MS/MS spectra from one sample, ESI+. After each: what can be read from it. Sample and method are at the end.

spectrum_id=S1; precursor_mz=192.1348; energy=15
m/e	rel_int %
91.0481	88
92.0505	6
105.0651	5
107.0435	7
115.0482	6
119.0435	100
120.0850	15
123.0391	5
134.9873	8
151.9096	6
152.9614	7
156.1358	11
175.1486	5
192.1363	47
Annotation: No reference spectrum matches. Formula candidates: C7H18N3O3+ (score 0.23, explains 53%). Elutes at 9.8 min.

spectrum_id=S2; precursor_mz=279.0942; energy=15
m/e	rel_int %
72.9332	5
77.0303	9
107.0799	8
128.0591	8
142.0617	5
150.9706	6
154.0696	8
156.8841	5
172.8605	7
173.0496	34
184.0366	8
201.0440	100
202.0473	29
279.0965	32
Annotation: Tentatively Triphenylphosphine oxide, O=P(c1ccccc1)(c1ccccc1)c1ccccc1 (C18H15OP, [M+H]+). Elutes at 9.8 min.
Fragment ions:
201.0440 C12H10OP+ loss of C6H6
Ranked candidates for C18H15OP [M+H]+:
Triphenylphosphine oxide, O=P(c1ccccc1)(c1ccccc1)c1ccccc1: 62%
other: 38%

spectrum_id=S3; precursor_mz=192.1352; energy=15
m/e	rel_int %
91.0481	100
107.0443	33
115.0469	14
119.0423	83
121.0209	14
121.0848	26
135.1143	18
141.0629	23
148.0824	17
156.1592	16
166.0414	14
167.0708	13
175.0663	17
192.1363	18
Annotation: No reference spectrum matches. No confident formula. Precursor loses HCl to 156.1592. Elutes at 9.8 min.

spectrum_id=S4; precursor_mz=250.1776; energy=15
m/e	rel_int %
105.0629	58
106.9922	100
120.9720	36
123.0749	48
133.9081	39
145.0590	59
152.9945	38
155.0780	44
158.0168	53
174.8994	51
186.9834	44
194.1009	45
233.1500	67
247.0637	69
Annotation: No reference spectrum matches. No confident formula. Precursor loses NH3 to 233.1500. Elutes at 9.8 min.

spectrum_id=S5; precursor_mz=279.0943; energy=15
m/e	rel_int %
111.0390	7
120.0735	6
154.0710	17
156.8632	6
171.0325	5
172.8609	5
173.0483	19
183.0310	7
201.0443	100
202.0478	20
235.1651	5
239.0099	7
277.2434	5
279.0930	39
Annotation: Likely formula C18H15OP ([M+H]+, ion C18H16OP+). A better scan would help confirm this. Elutes at 9.8 min.
Fragment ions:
279.0930 precursor
201.0443 C12H10OP+ loss of C6H6
Ranked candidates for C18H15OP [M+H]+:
Triphenylphosphine oxide, O=P(c1ccccc1)(c1ccccc1)c1ccccc1: 10%
other: 90%

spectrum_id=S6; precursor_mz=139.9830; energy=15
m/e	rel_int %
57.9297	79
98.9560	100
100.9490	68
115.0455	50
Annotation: Likely inorganic or metal-containing ion. A better scan would help confirm this. Elutes at 9.8 min.

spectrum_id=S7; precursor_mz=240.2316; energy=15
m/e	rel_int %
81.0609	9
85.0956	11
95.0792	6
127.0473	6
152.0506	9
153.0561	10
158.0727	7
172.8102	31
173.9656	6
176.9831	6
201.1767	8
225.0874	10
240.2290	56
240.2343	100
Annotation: The ion is C15H30NO+. A better scan would help confirm this. Elutes at 9.9 min.

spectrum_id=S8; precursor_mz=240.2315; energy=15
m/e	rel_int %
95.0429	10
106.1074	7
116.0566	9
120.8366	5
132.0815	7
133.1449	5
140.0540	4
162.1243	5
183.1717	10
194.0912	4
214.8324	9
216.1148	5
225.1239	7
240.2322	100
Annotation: The ion is C15H30NO+. A better scan would help confirm this. Elutes at 9.9 min.

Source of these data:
Mass spectrometer: Waters SYNAPT G2-S
